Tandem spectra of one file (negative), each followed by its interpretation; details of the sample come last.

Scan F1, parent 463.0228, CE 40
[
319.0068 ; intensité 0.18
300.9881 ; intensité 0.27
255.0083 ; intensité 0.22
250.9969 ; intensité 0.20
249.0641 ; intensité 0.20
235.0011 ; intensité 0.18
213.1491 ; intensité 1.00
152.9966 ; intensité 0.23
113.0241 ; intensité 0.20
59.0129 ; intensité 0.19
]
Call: No annotation. The spectrum may be mixed. Observed at 360 s.

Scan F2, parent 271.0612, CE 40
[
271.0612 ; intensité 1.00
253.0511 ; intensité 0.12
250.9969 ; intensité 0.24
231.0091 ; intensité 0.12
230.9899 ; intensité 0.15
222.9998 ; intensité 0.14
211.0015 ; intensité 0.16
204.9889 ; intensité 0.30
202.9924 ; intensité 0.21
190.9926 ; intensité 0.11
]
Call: No annotation. The spectrum may be mixed. Observed at 360 s.

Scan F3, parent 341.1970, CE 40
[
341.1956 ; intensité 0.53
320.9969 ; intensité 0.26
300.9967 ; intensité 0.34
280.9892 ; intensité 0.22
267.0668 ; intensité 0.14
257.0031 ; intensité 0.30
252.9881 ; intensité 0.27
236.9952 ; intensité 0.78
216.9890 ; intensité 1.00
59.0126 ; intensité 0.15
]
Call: Ion formula probably C18H29O6-. This ion alone may not settle the call. Much of the strong signal is not assigned to this ion. The spectrum may be mixed. Observed at 360 s.

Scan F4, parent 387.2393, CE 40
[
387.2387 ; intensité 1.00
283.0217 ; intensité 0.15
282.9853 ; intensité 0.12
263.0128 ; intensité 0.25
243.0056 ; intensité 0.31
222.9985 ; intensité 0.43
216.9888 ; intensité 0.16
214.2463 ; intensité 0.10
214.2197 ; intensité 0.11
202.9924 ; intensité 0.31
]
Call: Unassigned. The spectrum may be mixed. Observed at 360 s.

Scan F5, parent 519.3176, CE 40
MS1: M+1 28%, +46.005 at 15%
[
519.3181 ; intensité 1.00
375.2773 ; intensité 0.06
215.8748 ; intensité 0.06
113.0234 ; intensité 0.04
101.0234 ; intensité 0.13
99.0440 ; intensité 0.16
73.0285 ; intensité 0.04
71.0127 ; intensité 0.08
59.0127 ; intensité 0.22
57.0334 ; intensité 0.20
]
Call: No annotation. Observed at 362 s.

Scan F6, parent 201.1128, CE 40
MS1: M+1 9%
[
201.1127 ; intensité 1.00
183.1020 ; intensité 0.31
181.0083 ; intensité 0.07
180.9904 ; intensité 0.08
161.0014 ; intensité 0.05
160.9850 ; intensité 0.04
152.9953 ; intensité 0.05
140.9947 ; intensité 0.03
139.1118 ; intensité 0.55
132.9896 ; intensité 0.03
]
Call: Ion formula probably C10H17O4-. The call may need more than this one scan. (p = 0.66). Observed at 362 s.
Chance of each structure for C10H18O4 [M-H]-: Sebacic acid, O=C(O)CCCCCCCCC(=O)O, p=21%; 3,4-dimethyloctanedioic acid, CC(CCCC(=O)O)C(C)CC(=O)O, p=5%; other, p=74%

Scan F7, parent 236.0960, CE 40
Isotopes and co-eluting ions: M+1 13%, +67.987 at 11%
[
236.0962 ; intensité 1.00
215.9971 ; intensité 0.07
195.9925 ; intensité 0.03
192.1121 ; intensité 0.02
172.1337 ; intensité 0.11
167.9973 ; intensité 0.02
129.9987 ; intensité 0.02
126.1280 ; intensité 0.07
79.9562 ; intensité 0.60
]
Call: Unassigned. Observed at 362 s.

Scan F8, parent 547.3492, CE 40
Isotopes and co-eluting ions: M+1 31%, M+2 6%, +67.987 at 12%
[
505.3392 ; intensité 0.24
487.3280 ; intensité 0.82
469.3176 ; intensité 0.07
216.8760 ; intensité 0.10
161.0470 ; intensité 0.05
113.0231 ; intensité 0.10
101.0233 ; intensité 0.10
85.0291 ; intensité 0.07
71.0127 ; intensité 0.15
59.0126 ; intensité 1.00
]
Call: Ion formula probably C28H51O10-. This ion alone may not settle the call. (p = 0.75). Observed at 363 s.

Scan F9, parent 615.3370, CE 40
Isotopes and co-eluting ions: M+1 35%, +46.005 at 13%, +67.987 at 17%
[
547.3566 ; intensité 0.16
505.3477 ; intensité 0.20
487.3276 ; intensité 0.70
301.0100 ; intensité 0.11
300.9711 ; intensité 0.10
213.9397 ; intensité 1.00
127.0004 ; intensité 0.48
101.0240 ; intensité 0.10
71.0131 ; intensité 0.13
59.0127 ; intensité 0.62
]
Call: No confident match or formula. Observed at 363 s.

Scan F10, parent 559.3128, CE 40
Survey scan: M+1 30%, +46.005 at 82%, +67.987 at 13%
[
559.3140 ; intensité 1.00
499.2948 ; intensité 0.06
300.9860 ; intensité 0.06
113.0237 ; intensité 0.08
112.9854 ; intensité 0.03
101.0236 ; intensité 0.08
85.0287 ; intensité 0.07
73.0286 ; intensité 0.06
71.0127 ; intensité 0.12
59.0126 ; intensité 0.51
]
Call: Unassigned. Observed at 363 s.

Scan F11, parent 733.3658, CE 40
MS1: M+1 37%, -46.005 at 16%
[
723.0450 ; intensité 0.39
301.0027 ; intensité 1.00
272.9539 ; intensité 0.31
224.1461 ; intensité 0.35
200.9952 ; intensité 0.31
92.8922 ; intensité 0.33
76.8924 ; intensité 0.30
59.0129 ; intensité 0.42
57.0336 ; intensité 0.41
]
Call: Ion formula probably C35H57O16-. Much of the strong signal is not assigned to this ion. Observed at 365 s.

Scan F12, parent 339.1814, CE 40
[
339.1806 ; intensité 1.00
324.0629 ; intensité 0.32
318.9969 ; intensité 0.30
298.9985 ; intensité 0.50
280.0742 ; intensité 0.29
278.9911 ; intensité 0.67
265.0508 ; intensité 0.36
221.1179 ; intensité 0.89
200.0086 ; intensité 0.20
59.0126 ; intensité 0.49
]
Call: Unassigned. The spectrum may be mixed. Observed at 365 s.

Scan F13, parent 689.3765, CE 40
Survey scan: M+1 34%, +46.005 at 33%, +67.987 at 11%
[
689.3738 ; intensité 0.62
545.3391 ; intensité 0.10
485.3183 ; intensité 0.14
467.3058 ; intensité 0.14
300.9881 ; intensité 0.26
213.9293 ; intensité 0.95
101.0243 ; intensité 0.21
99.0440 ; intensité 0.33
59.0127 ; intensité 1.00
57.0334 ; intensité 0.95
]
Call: Unassigned. Observed at 365 s.

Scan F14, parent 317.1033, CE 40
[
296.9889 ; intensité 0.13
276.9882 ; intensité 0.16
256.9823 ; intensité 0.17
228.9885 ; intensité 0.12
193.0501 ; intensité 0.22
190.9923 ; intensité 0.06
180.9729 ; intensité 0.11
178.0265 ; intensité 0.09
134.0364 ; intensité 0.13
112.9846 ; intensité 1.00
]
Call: Ion formula probably C17H17O6-. Much of the strong signal is not assigned to this ion. The spectrum may be mixed. Observed at 365 s.

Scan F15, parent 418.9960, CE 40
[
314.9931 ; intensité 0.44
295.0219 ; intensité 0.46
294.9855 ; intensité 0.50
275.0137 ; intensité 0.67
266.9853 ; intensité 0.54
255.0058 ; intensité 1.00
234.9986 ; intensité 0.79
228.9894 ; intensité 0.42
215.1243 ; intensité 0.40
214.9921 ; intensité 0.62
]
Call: Tentative formulas, best first: C14H12ClN2O9S-, score 0.28. The spectrum may be mixed. Observed at 367 s.

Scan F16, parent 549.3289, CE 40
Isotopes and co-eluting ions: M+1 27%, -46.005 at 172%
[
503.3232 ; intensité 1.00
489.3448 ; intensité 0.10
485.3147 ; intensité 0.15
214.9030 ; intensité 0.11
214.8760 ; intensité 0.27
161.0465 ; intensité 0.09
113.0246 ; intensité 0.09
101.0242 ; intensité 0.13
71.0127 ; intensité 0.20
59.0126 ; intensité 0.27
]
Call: Ion formula probably C27H49O11-. This ion alone may not settle the call. Observed at 367 s.

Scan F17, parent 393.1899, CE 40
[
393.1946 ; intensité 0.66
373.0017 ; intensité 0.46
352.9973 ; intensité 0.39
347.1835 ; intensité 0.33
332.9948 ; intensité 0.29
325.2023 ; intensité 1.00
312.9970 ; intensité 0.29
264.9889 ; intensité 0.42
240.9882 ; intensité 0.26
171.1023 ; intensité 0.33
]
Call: Unassigned. The spectrum may be mixed. Observed at 368 s.

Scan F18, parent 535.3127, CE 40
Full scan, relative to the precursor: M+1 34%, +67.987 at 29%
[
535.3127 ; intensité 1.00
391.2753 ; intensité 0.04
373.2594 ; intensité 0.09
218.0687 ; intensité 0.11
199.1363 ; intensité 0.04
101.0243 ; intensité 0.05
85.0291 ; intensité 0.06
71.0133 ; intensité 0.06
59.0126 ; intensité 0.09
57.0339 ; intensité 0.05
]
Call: Not annotated. Observed at 368 s.

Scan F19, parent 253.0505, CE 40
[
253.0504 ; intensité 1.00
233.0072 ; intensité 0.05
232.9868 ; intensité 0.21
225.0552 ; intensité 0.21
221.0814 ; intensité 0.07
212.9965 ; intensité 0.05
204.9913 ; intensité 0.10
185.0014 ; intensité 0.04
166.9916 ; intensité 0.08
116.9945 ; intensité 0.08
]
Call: Likely formula C15H10O4 ([M-H]-, ion C15H9O4-). The spectrum may be mixed. Observed at 370 s.

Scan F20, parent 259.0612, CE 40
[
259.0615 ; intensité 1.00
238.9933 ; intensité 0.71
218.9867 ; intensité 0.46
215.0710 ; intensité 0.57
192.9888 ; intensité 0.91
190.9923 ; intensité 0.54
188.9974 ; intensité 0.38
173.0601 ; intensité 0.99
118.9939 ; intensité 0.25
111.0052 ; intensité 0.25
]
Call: Losses from the precursor: CO2 to 215.0710, C3H2O3 to 173.0601. The spectrum may be mixed. Observed at 370 s.

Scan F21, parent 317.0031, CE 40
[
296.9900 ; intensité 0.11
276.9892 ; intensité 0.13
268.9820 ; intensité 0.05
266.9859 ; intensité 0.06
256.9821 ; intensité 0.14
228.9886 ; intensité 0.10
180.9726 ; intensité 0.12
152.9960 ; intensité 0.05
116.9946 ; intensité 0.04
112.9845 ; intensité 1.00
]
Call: Tentative formulas, best first: C11H4F3N2O6-, score 0.90. The spectrum may be mixed. Observed at 373 s.

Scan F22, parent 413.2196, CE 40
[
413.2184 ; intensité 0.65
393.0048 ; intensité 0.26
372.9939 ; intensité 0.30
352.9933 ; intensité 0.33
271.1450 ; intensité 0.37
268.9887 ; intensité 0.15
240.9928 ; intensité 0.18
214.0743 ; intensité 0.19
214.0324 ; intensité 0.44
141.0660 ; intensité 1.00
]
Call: Ion formula probably C22H29N4O4-. The spectrum may be mixed. Observed at 375 s.

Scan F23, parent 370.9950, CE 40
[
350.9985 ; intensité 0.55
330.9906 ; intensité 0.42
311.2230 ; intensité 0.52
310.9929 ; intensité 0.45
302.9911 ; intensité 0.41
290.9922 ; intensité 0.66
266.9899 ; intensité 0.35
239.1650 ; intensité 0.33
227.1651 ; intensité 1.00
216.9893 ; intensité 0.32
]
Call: Unassigned. The spectrum may be mixed. Observed at 376 s.

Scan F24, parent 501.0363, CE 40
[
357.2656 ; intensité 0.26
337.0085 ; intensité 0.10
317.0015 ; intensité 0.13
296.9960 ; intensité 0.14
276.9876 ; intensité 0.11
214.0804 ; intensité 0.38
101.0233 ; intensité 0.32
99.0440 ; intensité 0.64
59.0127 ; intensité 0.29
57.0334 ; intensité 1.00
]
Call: No annotation. The spectrum may be mixed. Observed at 377 s.

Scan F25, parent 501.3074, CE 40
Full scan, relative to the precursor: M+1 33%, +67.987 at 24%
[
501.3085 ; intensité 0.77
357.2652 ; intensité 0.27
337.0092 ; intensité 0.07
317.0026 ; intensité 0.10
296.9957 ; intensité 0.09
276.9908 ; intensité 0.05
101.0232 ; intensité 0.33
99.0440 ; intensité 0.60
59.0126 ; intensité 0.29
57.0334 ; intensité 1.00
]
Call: Unknown. Observed at 378 s.

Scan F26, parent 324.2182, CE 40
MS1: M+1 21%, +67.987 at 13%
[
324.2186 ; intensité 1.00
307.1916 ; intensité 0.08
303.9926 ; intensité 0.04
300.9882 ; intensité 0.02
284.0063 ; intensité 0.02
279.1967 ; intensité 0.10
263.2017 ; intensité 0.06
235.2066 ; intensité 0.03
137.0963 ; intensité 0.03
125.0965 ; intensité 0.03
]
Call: Unassigned. Observed at 378 s.

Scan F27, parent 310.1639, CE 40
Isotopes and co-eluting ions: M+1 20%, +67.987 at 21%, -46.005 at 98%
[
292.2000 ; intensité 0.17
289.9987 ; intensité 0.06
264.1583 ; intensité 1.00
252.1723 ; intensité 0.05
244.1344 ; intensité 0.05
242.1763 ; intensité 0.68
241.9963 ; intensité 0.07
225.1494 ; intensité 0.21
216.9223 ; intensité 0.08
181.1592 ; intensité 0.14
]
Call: Ion formula probably C14H25NNaO5-. This ion alone may not settle the call. Observed at 379 s.

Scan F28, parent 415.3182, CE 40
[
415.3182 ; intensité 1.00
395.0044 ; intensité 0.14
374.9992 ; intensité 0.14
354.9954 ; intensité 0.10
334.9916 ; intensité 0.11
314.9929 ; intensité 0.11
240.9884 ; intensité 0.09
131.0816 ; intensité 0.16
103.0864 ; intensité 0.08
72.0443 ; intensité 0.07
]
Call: No confident match or formula. The spectrum may be mixed. Observed at 380 s.

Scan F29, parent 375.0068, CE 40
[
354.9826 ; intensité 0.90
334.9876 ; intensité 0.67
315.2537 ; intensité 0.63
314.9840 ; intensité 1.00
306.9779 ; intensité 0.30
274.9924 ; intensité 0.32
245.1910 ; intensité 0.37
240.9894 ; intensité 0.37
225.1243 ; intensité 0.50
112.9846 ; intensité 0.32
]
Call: Losses from the precursor: C2H4O2 to 314.9840. The spectrum may be mixed. Observed at 380 s.

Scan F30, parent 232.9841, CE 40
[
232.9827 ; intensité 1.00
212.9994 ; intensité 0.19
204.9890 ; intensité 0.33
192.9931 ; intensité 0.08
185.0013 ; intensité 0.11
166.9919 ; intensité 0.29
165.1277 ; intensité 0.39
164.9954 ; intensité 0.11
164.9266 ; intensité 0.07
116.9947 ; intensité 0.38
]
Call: Ion formula probably C7F7O-. The spectrum may be mixed. Observed at 380 s.

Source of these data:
Organism or sample type: Triticum aestivum
Acquired on: Thermo Q Exactive HF-X Orbitrap
Preparation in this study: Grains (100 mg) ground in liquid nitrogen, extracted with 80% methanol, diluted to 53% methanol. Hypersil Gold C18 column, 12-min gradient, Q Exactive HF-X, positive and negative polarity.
Strain: Zhoumai 22
Material: grain
Method: negative polarity, C18
Extract: 80% methanol
Sample: sample source: wheat grains
Project: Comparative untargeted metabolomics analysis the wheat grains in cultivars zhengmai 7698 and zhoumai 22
